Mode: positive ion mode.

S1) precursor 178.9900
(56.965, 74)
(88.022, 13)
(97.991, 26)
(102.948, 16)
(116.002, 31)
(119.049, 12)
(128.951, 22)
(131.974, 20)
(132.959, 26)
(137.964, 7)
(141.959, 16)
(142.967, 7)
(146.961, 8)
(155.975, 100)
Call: Likely inorganic or metal-containing ion. Confidence 0.80. Elutes at 4.9 min.

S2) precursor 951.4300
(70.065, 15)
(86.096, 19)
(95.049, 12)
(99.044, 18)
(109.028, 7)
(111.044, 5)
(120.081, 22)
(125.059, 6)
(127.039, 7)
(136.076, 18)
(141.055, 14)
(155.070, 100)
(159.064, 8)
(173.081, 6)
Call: By mass alone: 173.081 C8H13O4+, 155.070 C8H11O3+, 141.055 C7H9O3+, 136.076 C8H10NO+, 127.039 C6H7O3+, 125.059 C7H9O2+, 120.081 C8H10N+, 109.028 C6H5O2+, 99.044 C5H7O2+, 95.049 C6H7O+, 86.096 C5H12N+, 70.065 C4H8N+. Often a marker: 136.076 (tyrosine immonium), 120.081 (phenylalanine immonium), 86.096 (leucine or isoleucine immonium); isomers are possible. Elutes at 4.9 min.

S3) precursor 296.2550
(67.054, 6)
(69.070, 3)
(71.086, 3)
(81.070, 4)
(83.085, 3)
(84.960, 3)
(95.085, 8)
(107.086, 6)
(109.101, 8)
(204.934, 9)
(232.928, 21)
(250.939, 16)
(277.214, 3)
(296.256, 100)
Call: Likely inorganic or metal-containing ion. This scan alone may not settle the call. Confidence 0.78. Elutes at 4.9 min.

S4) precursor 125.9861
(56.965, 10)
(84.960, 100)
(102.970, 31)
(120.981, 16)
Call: Probably not a sample metabolite as such: calcium adduct ion, CaC3H4NO2+. Confidence 0.65. Elutes at 4.9 min.

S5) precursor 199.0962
(59.050, 100) (C3H7O+)
(74.097, 10)
(81.034, 12) (C5H5O+)
(95.049, 12) (C6H7O+)
(109.029, 19) (C6H5O2+ (C4H10O2 lost))
(125.002, 9)
(128.951, 23)
(135.945, 8)
(140.047, 11) (C7H8O3+•)
(141.055, 60) (C7H9O3+ (C3H6O lost))
(146.961, 19)
(153.956, 7)
(158.961, 9)
(199.096, 77) (C10H15O4+ precursor)
Call: C10H15O4+; most likely C10H14O4 as [M+H]+. No structure assigned. This scan alone may not settle the call. Confidence 0.74. Elutes at 5.0 min.

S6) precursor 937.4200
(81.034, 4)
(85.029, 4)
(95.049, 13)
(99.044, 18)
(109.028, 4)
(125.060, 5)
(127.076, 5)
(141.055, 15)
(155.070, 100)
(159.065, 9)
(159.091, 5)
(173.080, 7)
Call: By mass alone: 159.091 C10H11N2+, 159.065 C7H11O4+, 155.070 C8H11O3+, 141.055 C7H9O3+, 127.076 C7H11O2+, 125.060 C7H9O2+, 99.044 C5H7O2+, 95.049 C6H7O+. Elutes at 5.0 min.

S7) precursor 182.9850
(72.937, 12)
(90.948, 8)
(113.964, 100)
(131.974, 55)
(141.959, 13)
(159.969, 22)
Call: Likely inorganic or metal-containing ion. Confidence 0.80. Elutes at 5.0 min.

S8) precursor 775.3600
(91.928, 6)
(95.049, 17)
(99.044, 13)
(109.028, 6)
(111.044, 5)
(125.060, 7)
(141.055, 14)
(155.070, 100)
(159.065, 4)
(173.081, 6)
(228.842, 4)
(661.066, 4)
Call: By mass alone: 155.070 C8H11O3+, 141.055 C7H9O3+, 125.060 C7H9O2+, 109.028 C6H5O2+, 99.044 C5H7O2+, 95.049 C6H7O+. Elutes at 5.0 min.

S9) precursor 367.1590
(71.050, 8) (C4H7O+)
(75.044, 16) (C3H7O2+)
(81.034, 9) (C5H5O+)
(85.029, 29) (C4H5O2+)
(95.049, 28) (C6H7O+)
(99.044, 41) (C5H7O2+)
(109.029, 21) (C6H5O2+)
(111.044, 8) (C6H7O2+)
(125.060, 19) (C7H9O2+)
(127.039, 14) (C6H7O3+)
(127.075, 8) (C7H11O2+)
(141.055, 28) (C7H9O3+)
(155.070, 100) (C8H11O3+)
(159.065, 9) (C7H11O4+)
Call: Tentative composition C15H27O10+. Confidence 0.88. Elutes at 5.0 min.

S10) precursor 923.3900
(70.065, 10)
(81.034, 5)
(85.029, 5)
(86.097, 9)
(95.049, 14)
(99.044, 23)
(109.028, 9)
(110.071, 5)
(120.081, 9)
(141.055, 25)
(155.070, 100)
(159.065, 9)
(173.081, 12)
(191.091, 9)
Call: By mass alone: 159.065 C7H11O4+, 155.070 C8H11O3+, 141.055 C7H9O3+, 120.081 C8H10N+, 109.028 C6H5O2+, 99.044 C5H7O2+, 95.049 C6H7O+, 86.097 C5H12N+, 85.029 C4H5O2+, 70.065 C4H8N+. Elutes at 5.0 min.

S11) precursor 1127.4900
(70.065, 7)
(81.034, 4) (C5H5O+)
(95.049, 10) (C6H7O+)
(99.044, 20) (C5H7O2+)
(109.028, 4) (C6H5O2+)
(111.044, 10) (C6H7O2+)
(125.060, 7) (C7H9O2+)
(141.055, 20) (C7H9O3+)
(155.070, 100) (C8H11O3+)
(156.074, 9)
(159.066, 7) (C7H11O4+)
(173.081, 11) (C8H13O4+)
Call: [M+H]+ of C54H78O25; a weak lead is Demethyl chromomycin A4, COC(C(=O)C(O)C(C)O)C1Cc2cc3cc(OC4CC(OC5CC(O)C(OC)C(C)O5)C(OC(C)=O)C(C)O4)c(C)c(O)c3c(O)c2C(=O)C1OC1CC(OC2CC(OC3CC(C)(O)C(O)C(C)O3)C(O)C(C)O2)C(O)CO1 or something close to it. Confidence 0.51. Elutes at 5.1 min.

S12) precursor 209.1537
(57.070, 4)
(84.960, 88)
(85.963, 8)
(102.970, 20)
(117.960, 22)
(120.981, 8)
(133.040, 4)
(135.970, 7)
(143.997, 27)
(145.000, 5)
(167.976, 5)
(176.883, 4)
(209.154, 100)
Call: Tentative composition C13H21O2+. This scan alone may not settle the call. Some main peaks are unassigned, so the spectrum may be mixed. Elutes at 5.1 min.

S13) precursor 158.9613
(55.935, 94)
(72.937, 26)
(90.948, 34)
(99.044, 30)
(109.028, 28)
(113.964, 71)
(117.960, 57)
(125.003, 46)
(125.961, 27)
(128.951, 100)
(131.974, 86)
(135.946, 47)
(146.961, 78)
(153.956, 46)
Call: Likely inorganic or metal-containing ion. Confidence 0.80. Elutes at 5.1 min.

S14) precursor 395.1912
(75.044, 8) (C3H7O2+)
(81.034, 4) (C5H5O+)
(95.049, 28) (C6H7O+)
(97.065, 5) (C6H9O+)
(99.044, 37) (C5H7O2+)
(111.044, 5) (C6H7O2+)
(113.060, 4) (C6H9O2+)
(125.060, 14) (C7H9O2+)
(127.075, 10) (C7H11O2+)
(141.055, 7) (C7H9O3+)
(155.070, 100) (C8H11O3+)
(156.074, 5)
(173.081, 9) (C8H13O4+)
Call: C17H31O10+; most likely C17H30O10 as [M+H]+. No structure assigned. Confidence 0.80. Elutes at 5.1 min.
Possible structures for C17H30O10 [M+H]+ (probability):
COCC1OC(OC2C3COC(O3)C(OC)C2OC)C(OC)C(OC)C1O (in silico): 0.10
COCC1OC(OC2C3COC(O3)C(O)C2OC)C(OC)C(OC)C1OC (in silico): 0.03
COCC1OC(OC2C=C(OC)C(O)OC2CO)C(OC)C(OC)C1OC: 0.03
COCC1OC(OC2C3COC(O3)C(OC)C2OC)C(O)C(OC)C1OC (in silico): 0.03
none of these: 0.81

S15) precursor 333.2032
(67.055, 3) (C5H7+)
(81.070, 5) (C6H9+)
(94.930, 2)
(95.085, 8) (C7H11+)
(109.101, 3) (C8H13+)
(131.891, 2)
(139.111, 3) (C9H15O+)
(149.060, 10) (C9H9O2+)
(150.062, 2)
(203.907, 2)
(279.230, 3)
(287.116, 10)
(315.194, 3) (C18H28NaO3+ (H2O lost))
(333.203, 100) (C18H30NaO4+ precursor)
Call: Tentatively the lipid FA 17:3;O2 methyl ester (C18H30O4, [M+Na]+). Confidence 0.51. Elutes at 5.1 min.

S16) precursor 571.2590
(75.044, 7) (C3H7O2+)
(81.034, 8) (C5H5O+)
(85.029, 9) (C4H5O2+)
(95.049, 19) (C6H7O+)
(99.044, 27) (C5H7O2+)
(109.028, 8) (C6H5O2+)
(111.044, 6) (C6H7O2+)
(125.060, 11) (C7H9O2+)
(127.039, 6) (C6H7O3+)
(127.075, 8) (C7H11O2+)
(141.054, 16) (C7H9O3+)
(155.070, 100) (C8H11O3+)
(159.065, 6) (C7H11O4+)
(173.080, 9) (C8H13O4+)
Call: Tentative composition C24H43O15+. Confidence 0.82. Elutes at 5.1 min.

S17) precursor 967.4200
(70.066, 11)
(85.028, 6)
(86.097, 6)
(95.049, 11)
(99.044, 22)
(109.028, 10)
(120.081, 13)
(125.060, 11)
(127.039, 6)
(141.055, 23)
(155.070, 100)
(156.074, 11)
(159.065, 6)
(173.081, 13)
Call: By mass alone: 173.081 C8H13O4+, 159.065 C7H11O4+, 155.070 C8H11O3+, 141.055 C7H9O3+, 127.039 C6H7O3+, 125.060 C7H9O2+, 120.081 C8H10N+, 109.028 C6H5O2+, 99.044 C5H7O2+, 95.049 C6H7O+, 86.097 C5H12N+, 85.028 C4H5O2+, 70.066 C4H8N+. Elutes at 5.1 min.

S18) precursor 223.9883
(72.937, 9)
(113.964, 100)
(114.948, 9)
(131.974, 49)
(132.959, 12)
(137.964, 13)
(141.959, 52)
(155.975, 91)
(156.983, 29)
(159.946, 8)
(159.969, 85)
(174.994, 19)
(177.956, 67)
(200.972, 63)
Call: Likely inorganic or metal-containing ion. Confidence 0.80. Elutes at 5.1 min.

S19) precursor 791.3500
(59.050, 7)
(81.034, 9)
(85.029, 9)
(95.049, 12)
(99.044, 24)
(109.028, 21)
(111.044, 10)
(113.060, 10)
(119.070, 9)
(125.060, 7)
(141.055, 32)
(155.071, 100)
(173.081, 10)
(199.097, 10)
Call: By mass alone: 173.081 C8H13O4+, 155.071 C8H11O3+, 141.055 C7H9O3+, 125.060 C7H9O2+, 119.070 C5H11O3+, 113.060 C6H9O2+, 111.044 C6H7O2+, 109.028 C6H5O2+, 99.044 C5H7O2+, 95.049 C6H7O+, 85.029 C4H5O2+, 81.034 C5H5O+, 59.050 C3H7O+. Elutes at 5.1 min.

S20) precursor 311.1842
(57.070, 18) (C4H9+)
(91.929, 10)
(153.055, 12) (C8H9O3+)
(163.111, 4) (C11H15O+)
(209.117, 100) (C12H17O3+)
(237.112, 75) (C13H17O4+ (C4H10O lost))
(255.123, 16) (C13H19O5+ (C4H8 lost))
(275.201, 6)
(293.211, 5)
(311.184, 4) (C17H27O5+ precursor)
Call: C17H27O5+; most likely C17H26O5 as [M+H]+. No structure assigned. Confidence 0.86. Elutes at 5.1 min.

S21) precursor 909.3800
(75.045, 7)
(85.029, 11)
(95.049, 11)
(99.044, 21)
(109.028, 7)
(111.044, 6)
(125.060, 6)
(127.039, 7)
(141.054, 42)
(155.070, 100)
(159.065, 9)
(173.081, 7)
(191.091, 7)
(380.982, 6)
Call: By mass alone: 173.081 C8H13O4+, 159.065 C7H11O4+, 155.070 C8H11O3+, 141.054 C7H9O3+, 127.039 C6H7O3+, 125.060 C7H9O2+, 109.028 C6H5O2+, 99.044 C5H7O2+, 95.049 C6H7O+, 85.029 C4H5O2+, 75.045 C3H7O2+. Elutes at 5.1 min.

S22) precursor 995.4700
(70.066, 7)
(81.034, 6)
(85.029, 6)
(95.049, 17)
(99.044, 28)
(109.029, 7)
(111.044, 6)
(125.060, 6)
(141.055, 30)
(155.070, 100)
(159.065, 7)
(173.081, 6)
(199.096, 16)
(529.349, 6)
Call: By mass alone: 155.070 C8H11O3+, 141.055 C7H9O3+, 125.060 C7H9O2+, 111.044 C6H7O2+, 109.029 C6H5O2+, 99.044 C5H7O2+, 95.049 C6H7O+, 85.029 C4H5O2+, 81.034 C5H5O+, 70.066 C4H8N+. Elutes at 5.1 min.

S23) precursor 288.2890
(69.070, 4) (C5H9+)
(70.065, 5)
(71.086, 4) (C5H11+)
(81.070, 5) (C6H9+)
(88.076, 19)
(90.977, 18)
(95.086, 6) (C7H11+)
(106.086, 25)
(109.101, 4) (C8H13+)
(116.071, 6)
(208.882, 5)
(226.893, 16)
(254.887, 4)
(288.289, 100) (C17H38NO2+ precursor)
Call: Ion formula C17H38NO2+; adduct and structure open. This scan alone may not settle the call. Confidence 0.93. Elutes at 5.1 min.

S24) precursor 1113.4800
(81.034, 8) (C5H5O+)
(86.097, 9)
(95.049, 11) (C6H7O+)
(99.044, 21) (C5H7O2+)
(109.029, 4) (C6H5O2+)
(111.044, 4) (C6H7O2+)
(125.060, 10) (C7H9O2+)
(127.039, 8) (C6H7O3+)
(127.075, 7) (C7H11O2+)
(141.055, 24) (C7H9O3+)
(155.070, 100) (C8H11O3+)
(156.074, 10)
(159.066, 8) (C7H11O4+)
(173.081, 8) (C8H13O4+)
Call: Tentative composition C46H81O30+. Another ion of the same compound would help confirm this. Confidence 0.83. Elutes at 5.2 min.

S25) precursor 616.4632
(59.050, 100) (C3H7O+)
(99.044, 4) (C5H7O2+)
(117.091, 33) (C6H13O2+)
(141.054, 9) (C7H9O3+)
(155.070, 21) (C8H11O3+)
(175.133, 12) (C9H19O3+)
Call: Likely PPG (10), CC(O)COC(C)COC(C)COC(C)COC(C)COC(C)COC(C)COC(C)COC(C)COC(C)CO (C30H62O11, [M+NH4]+). Class: Organooxygen compounds. Confidence 0.78. Elutes at 5.2 min.
Possible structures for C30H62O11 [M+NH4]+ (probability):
PPG (10), CC(O)COC(C)COC(C)COC(C)COC(C)COC(C)COC(C)COC(C)COC(C)COC(C)CO: 0.78
CC(O)COC(C)COC(C)COC(C)COC(C)COCC(C)OCC(C)OCC(C)OCC(C)OCC(C)O: 0.06
none of these: 0.16

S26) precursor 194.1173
(58.066, 15) (C3H8N+)
(111.968, 11)
(125.964, 5)
(129.979, 9)
(135.044, 60) (C8H7O2+ (C3H9N lost))
(149.060, 3) (C9H9O2+ (C2H7N lost))
(194.118, 100) (C11H16NO2+ precursor)
Call: C11H16NO2+; most likely C11H16NO2 as [M]+. No structure assigned. This scan alone may not settle the call. Confidence 0.76. Elutes at 5.2 min.
Possible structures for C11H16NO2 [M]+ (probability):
(4-carboxyphenyl)methyl-trimethylazanium, C[N+](C)(C)Cc1ccc(C(=O)O)cc1: 0.42
none of these: 0.58

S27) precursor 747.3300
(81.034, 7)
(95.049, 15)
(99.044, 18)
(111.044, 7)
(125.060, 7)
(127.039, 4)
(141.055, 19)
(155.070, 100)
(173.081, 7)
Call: By mass alone: 173.081 C8H13O4+, 155.070 C8H11O3+, 141.055 C7H9O3+, 125.060 C7H9O2+, 111.044 C6H7O2+, 99.044 C5H7O2+, 95.049 C6H7O+, 81.034 C5H5O+. Candidate ion formulas, none certain: C49H47O7+, score 0.43. Elutes at 5.2 min.

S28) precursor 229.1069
(57.070, 7) (C4H9+)
(59.050, 23) (C3H7O+)
(81.034, 22) (C5H5O+)
(81.070, 4) (C6H9+)
(83.086, 4) (C6H11+)
(92.954, 4)
(95.085, 8) (C7H11+)
(103.075, 22) (C5H11O2+)
(109.029, 100) (C6H5O2+ (*Cc1ccc(C=O)o1))
(109.101, 6) (C8H13+)
(141.055, 4) (C7H9O3+ (*COCc1ccc(C=O)o1))
(161.856, 5)
(211.188, 5)
(229.106, 6) (C11H17O5+ precursor)
Call: Likely 5-[2-(2-methoxyethoxy)ethoxymethyl]furan-2-carbaldehyde, COCCOCCOCc1ccc(C=O)o1 (C11H16O5, [M+H]+). Confidence 0.75. Elutes at 5.2 min.
Possible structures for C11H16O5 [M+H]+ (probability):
5-[2-(2-methoxyethoxy)ethoxymethyl]furan-2-carbaldehyde, COCCOCCOCc1ccc(C=O)o1: 0.75
none of these: 0.25

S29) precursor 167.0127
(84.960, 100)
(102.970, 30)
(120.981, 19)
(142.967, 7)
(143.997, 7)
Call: Likely inorganic or metal-containing ion. Confidence 0.80. Elutes at 5.2 min.

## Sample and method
Source: Homo sapiens
Instrument: Q Exactive
Time: 12:00 h
Material: saliva
Extract: 80% methanol
Dataset: SEED - Saliva Dataset
